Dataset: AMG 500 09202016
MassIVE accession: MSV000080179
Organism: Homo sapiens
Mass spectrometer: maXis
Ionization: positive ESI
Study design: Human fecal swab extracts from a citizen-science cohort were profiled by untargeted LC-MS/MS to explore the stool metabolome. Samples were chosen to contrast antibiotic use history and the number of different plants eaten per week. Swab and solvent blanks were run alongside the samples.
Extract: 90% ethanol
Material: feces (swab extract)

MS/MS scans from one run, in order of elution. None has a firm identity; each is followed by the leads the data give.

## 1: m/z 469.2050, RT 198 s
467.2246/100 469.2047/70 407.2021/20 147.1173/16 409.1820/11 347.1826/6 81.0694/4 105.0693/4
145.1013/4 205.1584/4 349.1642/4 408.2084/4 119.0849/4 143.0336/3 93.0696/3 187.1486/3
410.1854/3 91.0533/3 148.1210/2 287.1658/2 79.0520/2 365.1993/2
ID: Ion formula probably C21H34NaO10+. Another ion of the same compound would help confirm this.

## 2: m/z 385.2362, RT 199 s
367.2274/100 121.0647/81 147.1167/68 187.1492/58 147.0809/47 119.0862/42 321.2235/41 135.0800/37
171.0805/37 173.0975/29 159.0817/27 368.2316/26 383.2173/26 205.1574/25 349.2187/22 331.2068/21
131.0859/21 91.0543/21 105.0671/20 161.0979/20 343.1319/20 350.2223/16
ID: C24H33O4+; most likely C24H32O4 as [M+H]+. No structure assigned. Confidence 0.79.
Peak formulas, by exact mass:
  91.0543 = C7H7+
  119.0862 = C9H11+
  121.0647 = C8H9O+
  131.0859 = C10H11+
  135.0800 = C9H11O+
  147.0809 = C10H11O+
  147.1167 = C11H15+
  171.0805 = C12H11O+
  205.1574 = C14H21O+
  331.2068 = C24H27O+ (3 H2O lost)
  350.2223 = C24H30O2+•
  367.2274 = C24H31O3+ (H2O lost)

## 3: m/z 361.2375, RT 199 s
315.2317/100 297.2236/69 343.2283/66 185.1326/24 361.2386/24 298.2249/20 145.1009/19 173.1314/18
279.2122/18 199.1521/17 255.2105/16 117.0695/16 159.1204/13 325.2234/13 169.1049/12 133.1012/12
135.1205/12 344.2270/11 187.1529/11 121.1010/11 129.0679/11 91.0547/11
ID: The ion is C22H33O4+. This scan alone may not settle the call.

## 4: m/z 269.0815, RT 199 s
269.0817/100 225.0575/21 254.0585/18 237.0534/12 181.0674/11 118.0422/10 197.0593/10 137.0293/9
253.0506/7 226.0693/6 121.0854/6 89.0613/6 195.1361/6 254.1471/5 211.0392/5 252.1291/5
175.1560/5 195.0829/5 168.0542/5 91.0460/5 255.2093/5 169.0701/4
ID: The ion is C16H13O4+.

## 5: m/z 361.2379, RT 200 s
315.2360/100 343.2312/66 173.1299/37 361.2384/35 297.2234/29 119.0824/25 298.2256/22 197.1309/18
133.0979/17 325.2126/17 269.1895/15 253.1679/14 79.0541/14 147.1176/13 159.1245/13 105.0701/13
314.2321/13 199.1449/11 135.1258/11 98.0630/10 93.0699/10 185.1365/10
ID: The ion is C22H33O4+.

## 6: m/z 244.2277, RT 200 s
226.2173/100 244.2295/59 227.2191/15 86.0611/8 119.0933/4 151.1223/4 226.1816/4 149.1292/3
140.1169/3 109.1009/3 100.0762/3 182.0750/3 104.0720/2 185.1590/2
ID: Losses from the precursor: H2O to 226.2173. Tentative formulas, best first: C14H30NO2+, score 0.90. Top candidate: [M+H]+ of C14H29NO2. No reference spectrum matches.

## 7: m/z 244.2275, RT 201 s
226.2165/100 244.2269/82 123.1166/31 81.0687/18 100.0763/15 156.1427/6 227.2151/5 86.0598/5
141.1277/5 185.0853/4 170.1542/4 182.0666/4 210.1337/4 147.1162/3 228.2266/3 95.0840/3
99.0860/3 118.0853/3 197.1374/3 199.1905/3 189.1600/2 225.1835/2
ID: C14H30NO2+; most likely C14H29NO2 as [M+H]+. No structure assigned. Confidence 0.89.
Peak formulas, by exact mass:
  86.0598 = C4H8NO+
  100.0763 = C5H10NO+
  123.1166 = C9H15+
  141.1277 = C9H17O+
  226.2165 = C14H28NO+ (H2O lost)
  244.2269 = C14H30NO2+ (precursor)

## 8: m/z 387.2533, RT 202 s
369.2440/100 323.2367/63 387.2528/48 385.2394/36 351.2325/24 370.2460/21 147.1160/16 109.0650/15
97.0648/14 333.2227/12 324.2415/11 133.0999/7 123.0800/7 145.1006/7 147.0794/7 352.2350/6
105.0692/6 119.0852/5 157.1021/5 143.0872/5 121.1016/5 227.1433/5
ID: C24H35O4+; most likely C24H34O4 as [M+H]+. No structure assigned.
